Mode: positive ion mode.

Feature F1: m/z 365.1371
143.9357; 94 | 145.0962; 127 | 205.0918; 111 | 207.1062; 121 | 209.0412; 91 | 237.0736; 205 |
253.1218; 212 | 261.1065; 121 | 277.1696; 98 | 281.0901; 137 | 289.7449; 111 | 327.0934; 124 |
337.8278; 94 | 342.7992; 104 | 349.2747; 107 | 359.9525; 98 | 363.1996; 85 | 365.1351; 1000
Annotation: Best ion formula, uncertain: C20H22NaO5+. This ion alone may not settle the call. It comes off at 95 s.

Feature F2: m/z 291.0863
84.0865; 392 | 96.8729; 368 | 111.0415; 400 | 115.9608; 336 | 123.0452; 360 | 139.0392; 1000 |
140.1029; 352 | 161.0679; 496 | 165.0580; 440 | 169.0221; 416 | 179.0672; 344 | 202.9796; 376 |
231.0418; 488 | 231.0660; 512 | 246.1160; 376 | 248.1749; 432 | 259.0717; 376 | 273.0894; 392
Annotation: Best ion formula, uncertain: C15H15O6+. Much of the strong signal is not assigned to this ion. It comes off at 159 s.

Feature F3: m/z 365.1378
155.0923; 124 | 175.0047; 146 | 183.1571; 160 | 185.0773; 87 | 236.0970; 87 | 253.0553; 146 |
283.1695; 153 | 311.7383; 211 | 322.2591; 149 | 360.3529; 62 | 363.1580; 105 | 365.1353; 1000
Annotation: Ion formula C20H22NaO5+; adduct and structure open. This ion alone may not settle the call. It comes off at 161 s.

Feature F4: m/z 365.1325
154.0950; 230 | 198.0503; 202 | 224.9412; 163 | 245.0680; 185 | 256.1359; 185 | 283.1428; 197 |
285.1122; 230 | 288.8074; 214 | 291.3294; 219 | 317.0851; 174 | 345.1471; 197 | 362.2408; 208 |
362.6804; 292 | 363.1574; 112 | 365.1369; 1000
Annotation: Best ion formula, uncertain: C20H22NaO5+. This ion alone may not settle the call. Much of the strong signal is not assigned to this ion. It comes off at 163 s.

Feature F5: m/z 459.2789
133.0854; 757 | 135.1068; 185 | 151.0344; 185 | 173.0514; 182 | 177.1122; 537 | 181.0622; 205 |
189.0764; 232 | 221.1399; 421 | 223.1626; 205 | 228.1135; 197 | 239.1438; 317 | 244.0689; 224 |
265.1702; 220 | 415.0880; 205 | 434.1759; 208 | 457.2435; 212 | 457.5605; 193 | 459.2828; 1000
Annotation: [M+H]+ of C20H42O11; best candidate, uncertain: decaethylene glycol, OCCOCCOCCOCCOCCOCCOCCOCCOCCOCCO. Much of the strong signal is not assigned to this ion. It comes off at 195 s.

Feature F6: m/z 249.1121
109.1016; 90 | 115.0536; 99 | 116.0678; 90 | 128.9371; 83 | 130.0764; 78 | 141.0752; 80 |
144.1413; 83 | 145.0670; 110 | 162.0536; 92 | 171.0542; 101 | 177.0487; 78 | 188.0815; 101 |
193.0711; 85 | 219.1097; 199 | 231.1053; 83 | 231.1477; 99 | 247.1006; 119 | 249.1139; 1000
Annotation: Best ion formula, uncertain: C14H17O4+. This spectrum alone may not be enough to confirm it. It comes off at 195 s.

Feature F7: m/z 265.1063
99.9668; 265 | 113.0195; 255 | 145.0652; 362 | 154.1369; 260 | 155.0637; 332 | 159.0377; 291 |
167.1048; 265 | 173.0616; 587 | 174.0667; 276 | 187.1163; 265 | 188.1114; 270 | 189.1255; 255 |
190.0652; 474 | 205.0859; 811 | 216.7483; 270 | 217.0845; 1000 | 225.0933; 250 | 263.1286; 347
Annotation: Best ion formula, uncertain: C14H17O5+. Much of the strong signal is not assigned to this ion. It comes off at 215 s.

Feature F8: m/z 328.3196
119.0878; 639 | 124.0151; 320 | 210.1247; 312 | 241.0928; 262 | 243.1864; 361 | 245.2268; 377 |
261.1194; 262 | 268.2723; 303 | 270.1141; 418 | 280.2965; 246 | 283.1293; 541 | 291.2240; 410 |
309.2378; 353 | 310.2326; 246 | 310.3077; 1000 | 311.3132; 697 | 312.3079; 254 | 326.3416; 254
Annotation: Best ion formula, uncertain: C20H42NO2+. This scan alone may not settle the call. Much of the strong signal is not assigned to this ion. It comes off at 384 s.

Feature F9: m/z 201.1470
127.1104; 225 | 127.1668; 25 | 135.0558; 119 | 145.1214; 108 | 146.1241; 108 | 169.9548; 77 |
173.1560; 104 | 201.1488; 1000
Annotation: Best ion formula, uncertain: C11H21O3+. This scan alone may not settle the call. It comes off at 444 s.

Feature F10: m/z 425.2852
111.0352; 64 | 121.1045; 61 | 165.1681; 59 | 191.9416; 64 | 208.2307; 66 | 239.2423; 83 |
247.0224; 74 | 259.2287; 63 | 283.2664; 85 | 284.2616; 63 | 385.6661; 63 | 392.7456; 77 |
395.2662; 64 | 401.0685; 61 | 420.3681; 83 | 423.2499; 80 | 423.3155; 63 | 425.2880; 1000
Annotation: Best ion formula, uncertain: C22H42NaO6+. This ion alone may not settle the call. It comes off at 471 s.

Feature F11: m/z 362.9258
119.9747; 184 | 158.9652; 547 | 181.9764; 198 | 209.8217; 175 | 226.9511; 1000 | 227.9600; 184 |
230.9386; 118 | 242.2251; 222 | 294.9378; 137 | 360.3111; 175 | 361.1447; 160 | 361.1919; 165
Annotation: Reads as inorganic or metal-containing ion. This scan alone may not settle the call. It comes off at 591 s.

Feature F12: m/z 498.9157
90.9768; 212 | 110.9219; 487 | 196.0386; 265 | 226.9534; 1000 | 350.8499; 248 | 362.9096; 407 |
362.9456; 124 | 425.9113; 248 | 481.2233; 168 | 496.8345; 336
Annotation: Reads as inorganic or metal-containing ion. It comes off at 601 s.

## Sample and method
Organism or sample type: Homo sapiens
Instrument: maXis
Material: skin swab
Method: electrospray ionization (positive), C18 reverse phase, maXis Impact
Clinical group: healthy
Extract: ethanol-water (1:1)
Title: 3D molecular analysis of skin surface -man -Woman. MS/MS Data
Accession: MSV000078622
